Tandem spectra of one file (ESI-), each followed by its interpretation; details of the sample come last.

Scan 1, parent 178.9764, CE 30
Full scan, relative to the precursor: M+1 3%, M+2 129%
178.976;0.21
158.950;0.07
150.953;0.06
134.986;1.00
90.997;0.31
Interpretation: Likely inorganic or metal-containing ion. Retention time: 11.6 min.

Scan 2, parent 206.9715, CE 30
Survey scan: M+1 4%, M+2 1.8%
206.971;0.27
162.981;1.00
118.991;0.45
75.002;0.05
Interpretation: Likely formula C4HF5O4 ([M-H]-, ion C4F5O4-). A better scan would help confirm this. Retention time: 11.6 min.
Peak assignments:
- 118.991 = C2F5- (loss of C2O4)
- 162.981 = C3F5O2- (loss of CO2)
- 206.971 = C4F5O4- precursor

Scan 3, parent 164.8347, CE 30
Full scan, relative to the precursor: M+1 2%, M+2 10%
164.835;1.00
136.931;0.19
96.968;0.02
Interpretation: Likely inorganic or metal-containing ion. A better scan would help confirm this. Retention time: 11.7 min.

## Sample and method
Source: Homo sapiens
Acquired on: Thermo Q Exactive Plus Orbitrap
Study design: Jejunal lumen fluid was sampled from one human subject at about 30 minute intervals over 8 hours. Metabolite profiles across time give insight into gastrointestinal function, with diet and acetaminophen intake recorded.
Sample: time: time point 19; material: jejunum lumen supernatant; method: HILIC, negative mode; factor: Time point 19
Project: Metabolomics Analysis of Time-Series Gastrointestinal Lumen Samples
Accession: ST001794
